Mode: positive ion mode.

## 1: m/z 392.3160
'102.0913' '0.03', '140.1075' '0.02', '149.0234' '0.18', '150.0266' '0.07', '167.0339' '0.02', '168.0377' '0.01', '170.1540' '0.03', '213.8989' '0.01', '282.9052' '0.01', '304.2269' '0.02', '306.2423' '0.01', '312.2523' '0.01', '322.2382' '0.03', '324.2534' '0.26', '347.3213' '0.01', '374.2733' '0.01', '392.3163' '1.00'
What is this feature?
Ion formula probably C24H42NO3+. tR 6.9 min.
Peak assignments: m/z 102.0913 C5H12NO+; m/z 140.1075 C8H14NO+; m/z 149.0234 C8H5O3+; m/z 170.1540 C10H20NO+; m/z 304.2269 C19H30NO2+; m/z 306.2423 C19H32NO2+; m/z 312.2523 C18H34NO3+; m/z 322.2382 C19H32NO3+; m/z 324.2534 C19H34NO3+; m/z 392.3163 C24H42NO3+ precursor

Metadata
Source given for the study: environmental samples
Acquired on: Q Exactive
Study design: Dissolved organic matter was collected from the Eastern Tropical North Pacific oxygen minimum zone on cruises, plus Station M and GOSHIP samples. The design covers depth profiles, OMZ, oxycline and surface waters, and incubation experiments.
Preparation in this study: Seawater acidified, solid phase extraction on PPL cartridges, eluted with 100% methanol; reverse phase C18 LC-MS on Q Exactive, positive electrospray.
Sample: method: C18 reverse phase, Q Exactive, positive ESI; extract: solid phase extraction (PPL), methanol; setting: oxycline; material: dissolved organic matter from seawater (PPL extract)
Title: Lab ETNP 2017 and 2018
